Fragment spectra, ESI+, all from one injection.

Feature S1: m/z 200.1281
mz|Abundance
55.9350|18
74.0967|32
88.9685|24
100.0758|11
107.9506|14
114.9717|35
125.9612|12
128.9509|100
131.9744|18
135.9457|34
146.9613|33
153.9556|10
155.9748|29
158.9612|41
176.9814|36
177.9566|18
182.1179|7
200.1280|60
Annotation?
Tentative composition C10H18NO3+. A better scan would help confirm this. Some main peaks are unassigned, so the spectrum may be mixed. RT 12 s.

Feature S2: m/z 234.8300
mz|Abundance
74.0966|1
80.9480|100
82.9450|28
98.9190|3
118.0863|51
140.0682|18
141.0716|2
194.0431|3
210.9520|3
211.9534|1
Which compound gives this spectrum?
Likely inorganic or metal-containing ion. RT 16 s.

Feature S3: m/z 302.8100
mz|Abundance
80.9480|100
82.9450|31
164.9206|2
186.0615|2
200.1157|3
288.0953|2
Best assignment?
Likely inorganic or metal-containing ion. RT 18 s.

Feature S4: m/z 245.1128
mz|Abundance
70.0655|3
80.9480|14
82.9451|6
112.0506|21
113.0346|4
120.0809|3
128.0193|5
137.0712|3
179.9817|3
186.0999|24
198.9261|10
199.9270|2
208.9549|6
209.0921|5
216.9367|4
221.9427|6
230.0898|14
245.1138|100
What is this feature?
Composition C10H17N2O5+; not identified further. A better scan would help confirm this. RT 19 s.

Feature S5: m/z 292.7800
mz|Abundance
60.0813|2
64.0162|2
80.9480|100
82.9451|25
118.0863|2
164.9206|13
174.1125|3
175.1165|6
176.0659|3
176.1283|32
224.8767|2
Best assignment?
Likely inorganic or metal-containing ion. RT 19 s.

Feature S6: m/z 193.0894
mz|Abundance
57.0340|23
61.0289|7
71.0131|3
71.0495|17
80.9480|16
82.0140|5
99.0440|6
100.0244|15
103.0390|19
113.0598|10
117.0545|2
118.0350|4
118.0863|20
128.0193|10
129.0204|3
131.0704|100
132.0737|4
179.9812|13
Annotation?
Likely formula C8H17O3S ([M]+, ion C8H17O3S+). RT 19 s.
Ranked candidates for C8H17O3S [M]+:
0.19 COC(=O)CC(O)CC[S+](C)C (in silico)
0.81 other
Annotated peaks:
57.0340 C3H5O+
61.0289 C2H5O2+
71.0495 C4H7O+
99.0440 C5H7O2+ (loss of C3H10OS)
103.0390 C4H7O3+ (loss of C4H10S)
113.0598 C6H9O2+ (loss of C2H8OS)
131.0704 C6H11O3+ (loss of C2H6S)

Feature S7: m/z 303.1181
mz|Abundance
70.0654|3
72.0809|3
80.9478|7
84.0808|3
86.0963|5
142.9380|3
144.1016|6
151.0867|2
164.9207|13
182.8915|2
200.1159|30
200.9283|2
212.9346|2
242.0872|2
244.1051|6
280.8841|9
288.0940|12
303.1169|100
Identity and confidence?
Tentative composition C12H19N2O7+. RT 21 s.
Annotated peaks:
70.0654 C4H8N+
72.0809 C4H10N+
84.0808 C5H10N+
86.0963 C5H12N+
144.1016 C7H14NO2+
151.0867 C8H11N2O+
244.1051 C10H16N2O5+•
288.0940 C11H16N2O7+•
303.1169 C12H19N2O7+ (precursor)

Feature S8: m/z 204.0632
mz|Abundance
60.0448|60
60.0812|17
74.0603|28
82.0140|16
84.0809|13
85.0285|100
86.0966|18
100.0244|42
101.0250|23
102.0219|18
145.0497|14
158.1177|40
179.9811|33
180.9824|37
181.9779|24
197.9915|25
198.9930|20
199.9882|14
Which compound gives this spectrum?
Tentative composition C9H11NNaO3+. Another ion of the same compound would help confirm this. RT 23 s.

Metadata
Source given for the study: environmental samples
Mass spectrometer: Q Exactive
Preparation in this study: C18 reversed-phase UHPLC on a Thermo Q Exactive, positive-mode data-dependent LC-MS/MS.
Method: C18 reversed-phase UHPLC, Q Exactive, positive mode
Project: EMP 500 Metabolomics
Keywords: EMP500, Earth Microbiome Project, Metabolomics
